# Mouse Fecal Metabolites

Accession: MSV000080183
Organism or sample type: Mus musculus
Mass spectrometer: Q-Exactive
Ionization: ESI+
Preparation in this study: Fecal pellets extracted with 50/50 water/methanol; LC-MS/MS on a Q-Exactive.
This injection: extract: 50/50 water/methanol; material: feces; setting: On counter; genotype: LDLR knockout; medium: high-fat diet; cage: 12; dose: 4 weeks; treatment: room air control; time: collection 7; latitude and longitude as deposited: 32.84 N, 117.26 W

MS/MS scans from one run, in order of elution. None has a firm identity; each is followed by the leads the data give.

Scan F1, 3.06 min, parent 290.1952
(166.0863, 100)
(126.0220, 31)
(81.0699, 27) C6H9+
(147.0803, 27) C10H11O+
(95.0855, 24) C7H11+
(69.0703, 18) C5H9+
(105.0699, 18) C8H9+
(107.0867, 18) C8H11+
(123.0809, 18) C8H11O+
(119.0856, 17) C9H11+
(109.1016, 17) C8H13+
(93.0698, 16) C7H9+
(83.0856, 16) C6H11+
(133.1014, 16) C10H13+
(273.1881, 15)
(121.1013, 15) C9H13+
(145.1012, 15) C11H13+
(269.1269, 15)
(161.0982, 14)
(135.0820, 14)
(131.0872, 13)
(147.1190, 13)
Call: Ion C14H28NO5+, likely [M+NH4]+ of C14H24O5; structure open. A better scan would help confirm this.

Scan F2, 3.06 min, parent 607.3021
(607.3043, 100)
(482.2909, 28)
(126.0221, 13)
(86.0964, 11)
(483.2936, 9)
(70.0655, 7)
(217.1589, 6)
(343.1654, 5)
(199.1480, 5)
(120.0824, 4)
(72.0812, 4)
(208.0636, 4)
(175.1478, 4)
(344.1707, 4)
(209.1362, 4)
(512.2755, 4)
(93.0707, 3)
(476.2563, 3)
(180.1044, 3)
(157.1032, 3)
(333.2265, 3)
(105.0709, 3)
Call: Small ions: 105.0709 C8H9+, 93.0707 C7H9+, 86.0964 C5H12N+, 72.0812 C4H10N+, 70.0655 C4H8N+. Possible markers: 86.0964 (leucine or isoleucine immonium), 70.0655 (proline immonium).

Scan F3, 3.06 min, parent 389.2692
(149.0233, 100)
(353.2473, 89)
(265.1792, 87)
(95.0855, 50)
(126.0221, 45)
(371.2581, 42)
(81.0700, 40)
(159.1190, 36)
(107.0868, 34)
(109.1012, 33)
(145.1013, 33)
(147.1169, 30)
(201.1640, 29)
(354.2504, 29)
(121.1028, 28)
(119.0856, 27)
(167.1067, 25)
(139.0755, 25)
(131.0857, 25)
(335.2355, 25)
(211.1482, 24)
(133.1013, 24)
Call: Mass differences fit H2O to 371.2581, 2 H2O to 353.2473. Small ions: 147.1169 C11H15+, 145.1013 C11H13+, 133.1013 C10H13+, 131.0857 C10H11+, 119.0856 C9H11+, 109.1012 C8H13+, 107.0868 C8H11+, 95.0855 C7H11+, 81.0700 C6H9+.

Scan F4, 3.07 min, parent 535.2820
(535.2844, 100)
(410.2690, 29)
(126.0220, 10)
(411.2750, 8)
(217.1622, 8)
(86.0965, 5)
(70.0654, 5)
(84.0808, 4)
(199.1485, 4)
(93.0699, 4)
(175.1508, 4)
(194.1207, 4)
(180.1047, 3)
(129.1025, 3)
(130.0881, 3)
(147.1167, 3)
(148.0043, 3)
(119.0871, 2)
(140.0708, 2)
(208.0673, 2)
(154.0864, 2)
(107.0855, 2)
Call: Small ions: 147.1167 C11H15+, 107.0855 C8H11+, 93.0699 C7H9+, 86.0965 C5H12N+, 84.0808 C5H10N+, 70.0654 C4H8N+. Possible markers: 86.0965 (leucine or isoleucine immonium), 84.0808 (lysine or pipecolate immonium), 70.0654 (proline immonium). Ranked ion formulas (unconfirmed): C28H43N2O6S+, score 0.13.

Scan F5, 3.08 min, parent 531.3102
(126.0239, 100) C5H6N2S+•
(335.2433, 96) C17H35O6+
(478.2624, 75) C26H40NO5S+ loss of 2 H2O + NH3
(460.2518, 54) C26H38NO4S+ loss of H9NO3
(208.0677, 34)
(462.2666, 33)
(86.0975, 29) C5H12N+
(479.2662, 27)
(227.1473, 26) C13H23OS+
(336.2404, 24)
(317.2324, 24) C17H33O5+
(337.2585, 22)
(70.0662, 22) C4H8N+
(353.2550, 20) C17H37O7+
(209.1365, 20) C13H21S+
(480.2770, 17)
(496.2722, 17) C26H42NO6S+ loss of H2O + NH3
(461.2542, 17)
(253.1632, 16)
(199.1516, 14) C12H23S+
(235.1524, 12)
(514.2951, 12)
Call: [M+NH4]+ of C26H43NO7S; a weak lead is 7-oxo-taurodeoxycholate, CC(CCC(=O)NCCS(=O)(=O)O)C1CCC2C3C(=O)CC4CC(O)CCC4(C)C3CC(O)C12C or something close to it. Likely class: Steroids and steroid derivatives.
Chance of each structure for C26H43NO7S [M+NH4]+: 0.39 7-oxo-taurodeoxycholate, CC(CCC(=O)NCCS(=O)(=O)O)C1CCC2C3C(=O)CC4CC(O)CCC4(C)C3CC(O)C12C; 0.61 not listed

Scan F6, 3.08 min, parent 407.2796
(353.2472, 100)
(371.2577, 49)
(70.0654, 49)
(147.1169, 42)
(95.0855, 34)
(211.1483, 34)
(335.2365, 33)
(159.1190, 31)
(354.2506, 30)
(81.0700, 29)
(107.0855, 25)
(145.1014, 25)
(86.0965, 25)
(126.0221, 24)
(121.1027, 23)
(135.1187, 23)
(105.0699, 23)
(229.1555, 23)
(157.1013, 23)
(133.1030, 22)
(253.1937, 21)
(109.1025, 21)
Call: Mass differences fit 2 H2O to 371.2577, 3 H2O to 353.2472. Small ions: 157.1013 C12H13+, 147.1169 C11H15+, 145.1014 C11H13+, 107.0855 C8H11+, 105.0699 C8H9+, 95.0855 C7H11+, 86.0965 C5H12N+, 81.0700 C6H9+, 70.0654 C4H8N+. Possible markers: 86.0965 (leucine or isoleucine immonium), 70.0654 (proline immonium).

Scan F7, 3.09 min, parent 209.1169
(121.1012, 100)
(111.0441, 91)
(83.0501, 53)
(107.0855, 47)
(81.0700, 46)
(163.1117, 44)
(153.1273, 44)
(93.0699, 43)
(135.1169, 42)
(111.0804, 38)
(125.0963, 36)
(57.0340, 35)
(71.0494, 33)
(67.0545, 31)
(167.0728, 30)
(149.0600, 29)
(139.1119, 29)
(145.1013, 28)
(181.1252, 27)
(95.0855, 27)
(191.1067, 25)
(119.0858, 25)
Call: Mass differences fit H2O to 191.1067, CH2O2 to 163.1117, CH2O2 + H2O to 145.1013, C2H2O3 to 135.1169. Small ions: 145.1013 C11H13+, 135.1169 C10H15+, 121.1012 C9H13+, 119.0858 C9H11+, 107.0855 C8H11+, 95.0855 C7H11+, 93.0699 C7H9+, 83.0501 C5H7O+, 81.0700 C6H9+, 67.0545 C5H7+, 57.0340 C3H5O+.

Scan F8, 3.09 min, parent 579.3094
(579.3091, 100) C30H47N2O7S+ precursor
(126.0220, 27) C2H8NO3S+
(454.2953, 20)
(86.0964, 20) C5H12N+
(70.0654, 17) C4H8N+
(463.2705, 12)
(337.2524, 12)
(462.2667, 11)
(338.2614, 9)
(455.3076, 8) C28H43N2OS+
(120.0810, 7) C8H10N+
(72.0817, 7) C4H10N+
(208.0643, 6) C7H14NO4S+
(319.2417, 6)
(199.1509, 6) C12H23S+
(159.1189, 5)
(215.1431, 5) C15H19O+
(227.1468, 5) C13H23OS+
(81.0707, 5) C6H9+
(180.1046, 5) C7H18NO2S+
(133.1030, 4)
(209.1356, 4) C13H21S+
Call: Ion formula probably C30H47N2O7S+.

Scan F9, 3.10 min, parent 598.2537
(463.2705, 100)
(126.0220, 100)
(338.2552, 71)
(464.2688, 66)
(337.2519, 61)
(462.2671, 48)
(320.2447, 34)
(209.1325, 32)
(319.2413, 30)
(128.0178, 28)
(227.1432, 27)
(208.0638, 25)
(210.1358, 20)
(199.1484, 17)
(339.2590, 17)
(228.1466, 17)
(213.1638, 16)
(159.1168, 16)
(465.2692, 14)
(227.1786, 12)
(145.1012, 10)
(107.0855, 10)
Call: Small ions: 159.1168 C12H15+, 145.1012 C11H13+, 107.0855 C8H11+.

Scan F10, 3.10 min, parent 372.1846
(247.1688, 100) C16H23O2+
(201.1639, 21) C15H21+
(159.1167, 21) C12H15+
(145.1013, 21) C11H13+
(248.1722, 20)
(191.1067, 13) C12H15O2+
(126.0220, 11) C2H8NO3S+
(353.2471, 9)
(219.1743, 7) C15H23O+
(205.1222, 7) C13H17O2+
(247.1329, 7) C15H19O3+
(95.0855, 6) C7H11+
(107.0854, 6) C8H11+
(119.0856, 6) C9H11+
(372.1855, 6) C18H30NO5S+ precursor
(131.0856, 6) C10H11+
(81.0700, 6) C6H9+
(121.1012, 5) C9H13+
(93.0698, 5) C7H9+
(133.1013, 5) C10H13+
(211.1481, 5) C16H19+
(147.1171, 5) C11H15+
Call: Ion formula probably C18H30NO5S+.

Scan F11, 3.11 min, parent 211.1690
(121.1012, 100) C9H13+ loss of C4H10O2
(125.0962, 38) C8H13O+ loss of C5H10O
(57.0339, 34) C3H5O+
(71.0494, 30) C4H7O+
(139.1119, 28) C9H15O+ loss of C4H8O
(81.0700, 27) C6H9+
(107.0855, 23) C8H11+
(193.1588, 22) C13H21O+ loss of H2O
(123.1169, 20) C9H15+ loss of C4H8O2
(175.1482, 20) C13H19+ loss of 2 H2O
(211.1725, 19)
(93.0698, 19) C7H9+
(119.0494, 19)
(95.0857, 13) C7H11+
(119.0857, 12)
(147.1170, 10) C11H15+ loss of C2H8O2
(86.0965, 10)
(137.0600, 9)
(137.1325, 9) C10H17+ loss of C3H6O2
(122.1046, 9)
(133.1029, 8)
(70.0655, 8)
Call: Ion C13H23O2+, likely [M+H]+ of C13H22O2; structure open.

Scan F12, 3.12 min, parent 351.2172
(315.1948, 100) C20H27O3+ loss of 2 H2O
(227.1065, 50)
(297.1841, 32) C20H25O2+ loss of 3 H2O
(81.0700, 27) C6H9+
(316.1982, 27)
(213.1638, 18) C16H21+
(233.1169, 14) C14H17O3+
(251.1789, 13) C19H23+
(215.1793, 13) C16H23+
(133.1030, 12)
(107.0855, 11) C8H11+
(123.1169, 10) C9H15+
(159.1167, 9) C12H15+
(95.0855, 8) C7H11+
(298.1874, 8)
(126.0236, 7)
(228.1100, 7)
(157.1033, 7)
(211.1482, 6)
(269.1894, 6) C19H25O+ loss of CH6O4
(121.1014, 5) C9H13+
(161.1323, 5) C12H17+
Call: Ion C20H31O5+, likely [M+H]+ of C20H30O5; structure open.

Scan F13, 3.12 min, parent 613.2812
(462.2670, 100) C22H40NO9+
(337.2517, 54)
(126.0220, 52) C2H8NO3S+
(463.2703, 34)
(480.2778, 32)
(319.2413, 26)
(208.0637, 18) C7H14NO4S+
(227.1429, 18) C16H19O+
(209.1324, 18)
(498.2884, 17) C23H48NO6S2+
(338.2549, 15)
(481.2811, 10)
(213.1638, 9) C16H21+
(199.1483, 9) C15H19+
(159.1167, 8) C12H15+
(227.1782, 8) C17H23+
(320.2447, 7)
(516.2985, 6) C26H46NO7S+ loss of H3NO3S
(464.2691, 6)
(499.2918, 6)
(241.1949, 5) C18H25+
(185.1324, 5) C14H17+
Call: [M+NH4]+ of C26H45NO10S2; a weak lead is 3-Sulfocholyltaurine, CC(CCC(=O)NCCS(=O)(=O)O)C1CCC2C3C(O)CC4CC(OS(=O)(=O)O)CCC4(C)C3CC(O)C12C or something close to it. Likely class: Steroids and steroid derivatives.
Chance of each structure for C26H45NO10S2 [M+NH4]+: 0.28 3-Sulfocholyltaurine, CC(CCC(=O)NCCS(=O)(=O)O)C1CCC2C3C(O)CC4CC(OS(=O)(=O)O)CCC4(C)C3CC(O)C12C; 0.14 CC(CCC(=O)NCCS(=O)(=O)O)C1CCC2C3C(OS(=O)(=O)O)CC4CC(O)CCC4(C)C3CC(O)C12C; 0.03 CC(CCC(=O)NCCS(=O)(=O)O)C1CCC2C3C(O)CC4CC(O)CCC4(C)C3CC(OS(=O)(=O)O)C12C (in silico); 0.55 not listed

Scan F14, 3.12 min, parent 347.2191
(224.0916, 100)
(126.0220, 92)
(107.0855, 86) C8H11+
(329.2101, 76) C21H29O3+ loss of H2O
(95.0865, 70) C7H11+
(205.1588, 66) C14H21O+
(149.1326, 59) C11H17+
(145.1014, 57) C11H13+
(121.1012, 56) C9H13+
(81.0700, 56) C6H9+
(147.1169, 55) C11H15+
(109.1013, 54) C8H13+
(159.1168, 46) C12H15+
(311.1996, 45) C21H27O2+ loss of 2 H2O
(180.1045, 45)
(283.2099, 44)
(187.1485, 44) C14H19+
(133.1031, 43)
(93.0699, 41) C7H9+
(119.0856, 38) C9H11+
(223.1728, 34)
(177.1638, 33) C13H21+
Call: Ion formula probably C21H31O4+.

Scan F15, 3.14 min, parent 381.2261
(175.1118, 100) C12H15O+
(193.1225, 85) C12H17O2+
(363.2165, 53) C21H31O5+ loss of H2O
(147.1169, 44) C11H15+
(345.2058, 42) C21H29O4+ loss of 2 H2O
(228.0476, 42)
(105.0699, 16) C8H9+
(176.1152, 13)
(364.2197, 13)
(346.2093, 12)
(194.1259, 12)
(119.0857, 8) C9H11+
(229.0507, 8)
(91.0541, 7) C7H7+
(95.0855, 7) C7H11+
(274.0517, 7)
(148.1202, 6)
(81.0700, 6) C6H9+
(107.0855, 5) C8H11+
(327.1949, 5) C21H27O3+ loss of 3 H2O
(165.1275, 5) C11H17O+
(157.1012, 5) C12H13+
Call: Ion C21H33O6+, likely [M+H]+ of C21H32O6; structure open.

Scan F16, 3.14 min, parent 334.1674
(126.0221, 100) C2H8NO3S+
(109.1012, 91) C8H13+
(183.1745, 82) C12H23O+
(299.1995, 77)
(163.1481, 62) C12H19+
(257.1282, 52)
(95.0855, 52) C7H11+
(81.0700, 51) C6H9+
(165.1639, 51) C12H21+
(285.1225, 49)
(107.0855, 45) C8H11+
(135.1170, 40) C10H15+
(183.0436, 36)
(191.1433, 36) C13H19O+
(111.1169, 34) C8H15+
(71.0494, 34) C4H7O+
(303.1330, 32)
(181.1586, 31) C12H21O+
(121.1012, 30) C9H13+
(253.1949, 29)
(57.0339, 26) C3H5O+
(209.1567, 26)
Call: A weak lead: FA 13:2;O amide of taurine, C15H27NO5S, [M+H]+. A better scan would help confirm this.

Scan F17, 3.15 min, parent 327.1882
(182.1177, 100) C10H16NO2+
(168.1019, 82) C9H14NO2+
(114.0550, 42) C5H8NO2+
(147.1168, 21) C11H15+
(203.1432, 12) C14H19O+
(183.1211, 12)
(281.1851, 10) C15H25N2O3+ loss of CH2O2
(107.0856, 9) C8H11+
(169.1054, 9)
(119.0856, 9) C9H11+
(254.1171, 8)
(86.0964, 8) C5H12N+
(175.1482, 7) C13H19+
(133.1013, 7) C10H13+
(72.0810, 7) C4H10N+
(83.0856, 6) C6H11+
(95.0854, 6) C7H11+
(126.0551, 6) C6H8NO2+
(105.0699, 6) C8H9+
(69.0701, 5) C5H9+
(81.0699, 5) C6H9+
(161.0959, 5) C11H13O+
Call: Ion formula probably C16H27N2O5+.

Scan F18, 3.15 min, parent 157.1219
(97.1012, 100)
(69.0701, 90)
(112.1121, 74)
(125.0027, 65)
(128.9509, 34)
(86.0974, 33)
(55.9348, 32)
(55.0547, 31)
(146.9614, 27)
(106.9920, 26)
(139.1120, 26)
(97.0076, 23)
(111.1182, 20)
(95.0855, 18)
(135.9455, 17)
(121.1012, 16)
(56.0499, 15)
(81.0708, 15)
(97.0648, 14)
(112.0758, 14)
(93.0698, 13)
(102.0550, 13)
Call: Mass differences fit H2O to 139.1120, 2 H2O to 121.1012, C2H4O2 to 97.1012. Small ions: 112.1121 C7H14N+, 97.1012 C7H13+, 95.0855 C7H11+, 86.0974 C5H12N+, 81.0708 C6H9+, 69.0701 C5H9+, 55.0547 C4H7+. Possible markers: 86.0974 (leucine or isoleucine immonium).

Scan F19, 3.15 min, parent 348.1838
(123.1169, 100) C9H15+
(126.0220, 92) C2H8NO3S+
(107.0855, 47) C8H11+
(81.0700, 46) C6H9+
(224.0917, 46)
(95.0855, 44) C7H11+
(205.1589, 36) C14H21O+
(149.1326, 33) C11H17+
(121.1013, 31) C9H13+
(225.1516, 29)
(109.1013, 28) C8H13+
(161.1324, 26) C12H17+
(93.0699, 25) C7H9+
(313.1836, 25)
(133.1030, 23)
(147.1187, 22)
(187.1509, 21) C11H23S+
(331.1939, 21)
(180.1046, 21) C7H18NO2S+
(85.0649, 19) C5H9O+
(119.0858, 19) C9H11+
(149.0963, 19) C10H13O+
Call: Ion formula probably C16H30NO5S+.

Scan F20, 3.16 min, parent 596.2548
(462.2671, 100) C22H40NO9+
(126.0220, 94) C2H8NO3S+
(337.2518, 71) C24H33O+
(319.2413, 35) C24H31+
(463.2705, 33)
(209.1324, 32) C16H17+
(227.1430, 28) C16H19O+
(208.0638, 28) C7H14NO4S+
(338.2551, 20)
(199.1483, 17) C15H19+
(213.1638, 17) C16H21+
(159.1167, 15) C12H15+
(227.1783, 14) C17H23+
(480.2776, 10) C22H42NO10+
(320.2448, 10)
(107.0855, 10) C8H11+
(185.1326, 9) C14H17+
(241.1949, 9) C18H25+
(157.1011, 8) C12H13+
(225.1637, 8) C17H21+
(211.1483, 8) C16H19+
(145.1012, 7) C11H13+
Call: [M+H]+ of C26H45NO10S2; a weak lead is 3-Sulfocholyltaurine, CC(CCC(=O)NCCS(=O)(=O)O)C1CCC2C3C(O)CC4CC(OS(=O)(=O)O)CCC4(C)C3CC(O)C12C or something close to it. Likely class: Steroids and steroid derivatives.
Chance of each structure for C26H45NO10S2 [M+H]+: 0.40 3-Sulfocholyltaurine, CC(CCC(=O)NCCS(=O)(=O)O)C1CCC2C3C(O)CC4CC(OS(=O)(=O)O)CCC4(C)C3CC(O)C12C; 0.13 CC(CCC(=O)NCCS(=O)(=O)O)C1CCC2C3C(OS(=O)(=O)O)CC4CC(O)CCC4(C)C3CC(O)C12C; 0.06 CC(CCC(=O)NCCS(=O)(=O)O)C1CCC2C3C(OS(=O)(=O)O)C(O)C4CC(O)CCC4(C)C3CCC12C; 0.41 not listed

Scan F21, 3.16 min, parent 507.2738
(507.2740, 100) C23H43N2O8S+ precursor
(126.0220, 73) C2H8NO3S+
(85.0285, 51) C4H5O2+
(382.2582, 51) C21H36NO5+
(221.1535, 42) C14H21O2+
(60.0812, 35) C3H10N+
(144.1020, 28) C7H14NO2+
(203.1431, 26) C14H19O+
(119.0856, 22) C9H11+
(185.1325, 21) C14H17+
(175.1481, 20) C13H19+
(137.0962, 15) C9H13O+
(383.2619, 13)
(93.0698, 13) C7H9+
(123.0805, 12) C8H11O+
(381.2744, 10) C21H37N2O4+
(346.1681, 9) C16H28NO5S+
(162.1122, 9) C7H16NO3+
(95.0855, 8) C7H11+
(121.1012, 8) C9H13+
(81.0700, 8) C6H9+
(111.0440, 8) C6H7O2+
Call: Ion C23H43N2O8S+, likely [M+H]+ of C23H42N2O8S; structure open.
Chance of each structure for C23H42N2O8S [M+H]+: 0.11 C[N+](C)(C)CC(CC(=O)[O-])OC(=O)CCCCCCCC=CCCCC(=O)NCCS(=O)(=O)O (in silico); 0.89 not listed

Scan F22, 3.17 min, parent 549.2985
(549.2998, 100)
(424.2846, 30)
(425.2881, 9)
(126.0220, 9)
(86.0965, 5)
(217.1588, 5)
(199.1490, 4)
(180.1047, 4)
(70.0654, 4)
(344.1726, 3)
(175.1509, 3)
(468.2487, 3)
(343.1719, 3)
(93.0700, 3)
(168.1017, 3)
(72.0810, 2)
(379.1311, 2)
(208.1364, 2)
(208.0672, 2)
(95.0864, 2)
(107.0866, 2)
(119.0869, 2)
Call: Small ions: 107.0866 C8H11+, 95.0864 C7H11+, 93.0700 C7H9+, 86.0965 C5H12N+, 72.0810 C4H10N+, 70.0654 C4H8N+. Possible markers: 86.0965 (leucine or isoleucine immonium). Ranked ion formulas (unconfirmed): C29H45N2O6S+, score 0.26.
